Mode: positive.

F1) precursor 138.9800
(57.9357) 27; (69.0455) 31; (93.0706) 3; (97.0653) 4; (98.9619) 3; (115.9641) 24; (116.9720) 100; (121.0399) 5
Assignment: Likely inorganic or metal-containing ion. RT 19.6 min.

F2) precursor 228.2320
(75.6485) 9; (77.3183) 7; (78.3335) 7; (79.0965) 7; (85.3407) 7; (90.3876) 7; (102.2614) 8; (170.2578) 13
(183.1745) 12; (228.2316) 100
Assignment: Composition C14H30NO+; not identified further. A better scan would help confirm this. RT 20.5 min.

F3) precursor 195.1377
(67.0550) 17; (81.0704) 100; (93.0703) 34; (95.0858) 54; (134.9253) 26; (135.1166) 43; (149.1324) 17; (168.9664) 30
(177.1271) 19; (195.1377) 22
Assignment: C12H19O2+; most likely C12H18O2 as [M+H]+. No structure assigned. RT 21.0 min.
Fragment ions: 67.0550 C5H7+; 81.0704 C6H9+; 93.0703 C7H9+; 95.0858 C7H11+; 135.1166 C10H15+ (C2H4O2 lost); 149.1324 C11H17+ (CH2O2 lost); 177.1271 C12H17O+ (H2O lost); 195.1377 precursor

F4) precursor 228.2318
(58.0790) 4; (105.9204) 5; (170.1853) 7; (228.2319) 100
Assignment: Best ion formula, uncertain: C14H30NO+. RT 22.0 min.

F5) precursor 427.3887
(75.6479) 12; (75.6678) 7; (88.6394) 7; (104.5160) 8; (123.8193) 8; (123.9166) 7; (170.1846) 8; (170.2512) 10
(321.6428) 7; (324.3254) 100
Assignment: C25H51N2O3+; most likely C25H50N2O3 as [M+H]+. No structure assigned. RT 22.5 min.

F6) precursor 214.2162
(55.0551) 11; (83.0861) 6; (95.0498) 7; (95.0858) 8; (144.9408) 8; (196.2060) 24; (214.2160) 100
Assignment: C13H28NO+; most likely C13H27NO as [M+H]+. No structure assigned. RT 22.7 min.
Possible structures for C13H27NO [M+H]+ (probability): CCCCCC=CCCCNCCCO (16%); 1-aminotridec-5-en-2-ol, CCCCCCCC=CCCC(O)CN (5%); something else (79%)
Fragment ions: 55.0551 C4H7+; 83.0861 C6H11+; 95.0858 C7H11+; 196.2060 C13H26N+ (H2O lost); 214.2160 precursor

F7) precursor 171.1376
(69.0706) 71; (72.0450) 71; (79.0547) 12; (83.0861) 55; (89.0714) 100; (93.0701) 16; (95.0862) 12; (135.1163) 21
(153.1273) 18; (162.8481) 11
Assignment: C10H19O2+; most likely C10H18O2 as [M+H]+. No structure assigned. RT 24.4 min.
Possible structures for C10H18O2 [M+H]+ (probability): 3-hexenyl butyrate, CCC=CCCOC(=O)CCC (24%); delta-Decalactone, CCCCCC1CCCC(=O)O1 (10%); Citronellic acid, CC(C)=CCCC(C)CC(=O)O (6%); 3Z-Hexenyl isobutyrate, CCC=CCCOC(=O)C(C)C (4%); something else (56%)
Fragment ions: 69.0706 C5H9+; 79.0547 C6H7+ (C4H12O2 lost); 83.0861 C6H11+ (C4H8O2 lost); 93.0701 C7H9+ (C3H10O2 lost); 95.0862 C7H11+ (C3H8O2 lost); 135.1163 C10H15+ (2 H2O lost); 153.1273 C10H17O+ (H2O lost)

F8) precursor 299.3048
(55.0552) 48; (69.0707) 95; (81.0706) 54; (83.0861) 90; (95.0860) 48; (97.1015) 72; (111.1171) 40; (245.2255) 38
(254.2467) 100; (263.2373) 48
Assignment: Best ion formula, uncertain: C18H39N2O+. A better scan would help confirm this. RT 26.2 min.
Fragment ions: 55.0552 C4H7+; 69.0707 C5H9+; 81.0706 C6H9+; 83.0861 C6H11+; 95.0860 C7H11+; 97.1015 C7H13+; 111.1171 C8H15+

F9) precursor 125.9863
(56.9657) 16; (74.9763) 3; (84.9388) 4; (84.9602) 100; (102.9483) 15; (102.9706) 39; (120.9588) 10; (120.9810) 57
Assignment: Likely inorganic or metal-containing ion. RT 28.1 min.

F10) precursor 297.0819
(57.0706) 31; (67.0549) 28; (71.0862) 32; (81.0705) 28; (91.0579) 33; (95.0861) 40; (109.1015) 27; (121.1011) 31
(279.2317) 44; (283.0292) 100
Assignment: Likely metal adduct ion. RT 29.3 min.

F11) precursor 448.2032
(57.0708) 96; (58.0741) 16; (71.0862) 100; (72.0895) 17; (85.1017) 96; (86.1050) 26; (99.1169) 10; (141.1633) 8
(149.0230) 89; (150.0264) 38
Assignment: Small ions: 99.1169 C7H15+, 85.1017 C6H13+. RT 33.2 min.

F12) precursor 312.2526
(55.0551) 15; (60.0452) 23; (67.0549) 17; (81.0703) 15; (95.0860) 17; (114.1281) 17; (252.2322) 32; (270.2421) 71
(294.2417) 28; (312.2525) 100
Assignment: Composition C18H34NO3+; not identified further. RT 33.8 min.
Fragment ions: 55.0551 C4H7+; 60.0452 C2H6NO+; 67.0549 C5H7+; 81.0703 C6H9+; 95.0860 C7H11+; 114.1281 C7H16N+; 252.2322 C16H30NO+ (C2H4O2 lost); 312.2525 precursor

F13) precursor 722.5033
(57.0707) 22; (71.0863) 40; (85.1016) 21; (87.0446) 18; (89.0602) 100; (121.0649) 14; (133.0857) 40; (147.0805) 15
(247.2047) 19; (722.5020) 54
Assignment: Small ions: 147.0805 C10H11O+, 121.0649 C8H9O+, 89.0602 C4H9O2+, 87.0446 C4H7O2+, 85.1016 C6H13+. Commonly read as 89.0602 (polyethylene glycol unit), though other structures fit. RT 36.1 min.

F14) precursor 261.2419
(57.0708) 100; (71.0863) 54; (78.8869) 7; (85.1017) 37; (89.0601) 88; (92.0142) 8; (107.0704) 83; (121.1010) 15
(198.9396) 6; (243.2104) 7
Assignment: Likely 2-(2-undecoxyethoxy)ethanol, CCCCCCCCCCCOCCOCCO or a close isomer (C15H32O3, [M+H]+). RT 36.1 min.
Possible structures for C15H32O3 [M+H]+ (probability): 2-(2-undecoxyethoxy)ethanol, CCCCCCCCCCCOCCOCCO (73%); something else (27%)
Fragment ions: 57.0708 C4H9+; 71.0863 C5H11+; 85.1017 C6H13+; 107.0704 C4H11O3+; 121.1010 C9H13+

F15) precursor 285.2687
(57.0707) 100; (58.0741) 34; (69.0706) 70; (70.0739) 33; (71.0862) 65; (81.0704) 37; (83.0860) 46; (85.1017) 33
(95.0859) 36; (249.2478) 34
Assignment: Losses from the precursor: 2 H2O to 249.2478. Small ions: 85.1017 C6H13+, 83.0860 C6H11+, 81.0704 C6H9+. RT 36.3 min.

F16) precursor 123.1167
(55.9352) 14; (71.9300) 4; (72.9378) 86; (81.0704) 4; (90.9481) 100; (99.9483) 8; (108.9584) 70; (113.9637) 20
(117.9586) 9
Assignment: Best ion formula, uncertain: C9H15+. This spectrum alone may not be enough to confirm it. Much of the strong signal is not assigned to this ion. RT 36.6 min.

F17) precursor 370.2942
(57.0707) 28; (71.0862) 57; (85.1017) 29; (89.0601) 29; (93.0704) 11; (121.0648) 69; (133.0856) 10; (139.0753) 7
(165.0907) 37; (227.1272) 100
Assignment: C21H40NO4+; most likely C21H36O4 as [M+NH4]+. No structure assigned. Likely class: Phenol ethers. RT 36.7 min.
Possible structures for C21H36O4 [M+NH4]+ (probability): CCCCCCC(C)(C)c1ccc(OCCOCCOCCO)cc1 (29%); something else (71%)
Fragment ions: 57.0707 C4H9+; 71.0862 C5H11+; 85.1017 C6H13+; 93.0704 C7H9+; 121.0648 C8H9O+; 139.0753 C8H11O2+; 165.0907 C10H13O2+

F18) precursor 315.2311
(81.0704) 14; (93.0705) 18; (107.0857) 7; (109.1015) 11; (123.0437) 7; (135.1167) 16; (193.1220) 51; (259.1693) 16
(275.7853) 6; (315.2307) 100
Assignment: Losses from the precursor: C4H8 to 259.1693. Small ions: 135.1167 C10H15+, 109.1015 C8H13+, 107.0857 C8H11+, 93.0705 C7H9+, 81.0704 C6H9+. RT 36.9 min.

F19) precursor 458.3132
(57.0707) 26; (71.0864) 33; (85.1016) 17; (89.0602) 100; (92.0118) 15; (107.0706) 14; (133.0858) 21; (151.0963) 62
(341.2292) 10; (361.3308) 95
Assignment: [M+NH4]+ of C21H44O7S; a weak lead is 2-[2-(2-pentadecoxyethoxy)ethoxy]ethyl hydrogen sulfate, CCCCCCCCCCCCCCCOCCOCCOCCOS(=O)(=O)O or something close to it. RT 37.7 min.
Possible structures for C21H44O7S [M+NH4]+ (probability): 2-[2-(2-pentadecoxyethoxy)ethoxy]ethyl hydrogen sulfate, CCCCCCCCCCCCCCCOCCOCCOCCOS(=O)(=O)O (67%); something else (33%)
Fragment ions: 57.0707 C4H9+; 71.0864 C5H11+; 85.1016 C6H13+; 89.0602 C4H9O2+; 107.0706 C4H11O3+; 133.0858 C6H13O3+; 151.0963 C6H15O4+

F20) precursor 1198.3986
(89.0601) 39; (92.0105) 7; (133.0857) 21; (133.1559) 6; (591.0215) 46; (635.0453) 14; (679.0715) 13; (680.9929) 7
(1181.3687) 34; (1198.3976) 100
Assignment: Small ions: 89.0601 C4H9O2+. Commonly read as 89.0601 (polyethylene glycol unit), though other structures fit. RT 38.1 min.

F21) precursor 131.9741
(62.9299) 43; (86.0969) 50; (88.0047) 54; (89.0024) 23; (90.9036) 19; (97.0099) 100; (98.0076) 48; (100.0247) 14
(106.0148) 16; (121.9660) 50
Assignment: Unassigned. RT 39.2 min.

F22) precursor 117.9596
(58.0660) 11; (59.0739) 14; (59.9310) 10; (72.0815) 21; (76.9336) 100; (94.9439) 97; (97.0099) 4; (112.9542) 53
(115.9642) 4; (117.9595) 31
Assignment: Likely inorganic or metal-containing ion. RT 39.9 min.

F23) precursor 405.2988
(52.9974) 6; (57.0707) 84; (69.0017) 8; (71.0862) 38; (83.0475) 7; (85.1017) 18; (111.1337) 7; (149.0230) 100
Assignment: C25H41O4+; most likely C25H40O4 as [M+H]+. No structure assigned. RT 40.0 min.
Possible structures for C25H40O4 [M+H]+ (probability): 1-O-heptyl 2-O-(8-methylnonyl) benzene-1,2-dicarboxylate, CCCCCCCOC(=O)c1ccccc1C(=O)OCCCCCCCC(C)C (20%); CC(C)CCCCCCCOC(=O)c1ccccc1C(=O)OCCCCC(C)C (in silico) (10%); CC(C)CCCCCCOC(=O)c1ccccc1C(=O)OCCCCCC(C)C (5%); CCCCCCCCCCOC(=O)c1ccccc1C(=O)OC(C(C)C)C(C)C (4%); something else (61%)
Fragment ions: 57.0707 C4H9+; 71.0862 C5H11+; 85.1017 C6H13+; 149.0230 C8H5O3+

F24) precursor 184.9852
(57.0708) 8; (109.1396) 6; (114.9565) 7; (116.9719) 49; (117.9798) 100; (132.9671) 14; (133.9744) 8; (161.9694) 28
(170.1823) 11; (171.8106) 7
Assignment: Likely inorganic or metal-containing ion. RT 40.4 min.

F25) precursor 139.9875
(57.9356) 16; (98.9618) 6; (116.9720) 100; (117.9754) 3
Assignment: Likely inorganic or metal-containing ion. RT 40.9 min.

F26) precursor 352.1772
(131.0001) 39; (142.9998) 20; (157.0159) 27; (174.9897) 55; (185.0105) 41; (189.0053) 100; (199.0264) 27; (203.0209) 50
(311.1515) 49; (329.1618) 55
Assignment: Likely metal adduct ion. RT 41.0 min.

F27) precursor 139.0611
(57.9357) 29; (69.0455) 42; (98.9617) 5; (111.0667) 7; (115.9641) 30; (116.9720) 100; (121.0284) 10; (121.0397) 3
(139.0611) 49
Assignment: Small ions: 111.0667 C4H7N4+. RT 41.6 min.

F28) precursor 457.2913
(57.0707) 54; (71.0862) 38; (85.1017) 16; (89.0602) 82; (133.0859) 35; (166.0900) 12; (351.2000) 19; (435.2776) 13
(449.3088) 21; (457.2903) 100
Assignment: Small ions: 133.0859 C6H13O3+, 89.0602 C4H9O2+, 85.1017 C6H13+, 71.0862 C5H11+. Commonly read as 133.0859 (polyethylene glycol unit), 89.0602 (polyethylene glycol unit), though other structures fit. RT 41.8 min.

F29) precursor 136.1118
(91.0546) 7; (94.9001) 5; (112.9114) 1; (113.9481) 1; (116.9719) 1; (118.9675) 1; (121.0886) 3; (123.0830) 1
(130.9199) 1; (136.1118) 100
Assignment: Composition C9H14N+; not identified further. RT 42.9 min.

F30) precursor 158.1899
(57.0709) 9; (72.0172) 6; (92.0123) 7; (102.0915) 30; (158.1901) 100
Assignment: Best ion formula, uncertain: C10H24N+. This ion alone may not settle the call. RT 43.3 min.

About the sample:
Acquired on: Q Exactive
Material: sewage sludge
Method: iterative inclusion list acquisition
Data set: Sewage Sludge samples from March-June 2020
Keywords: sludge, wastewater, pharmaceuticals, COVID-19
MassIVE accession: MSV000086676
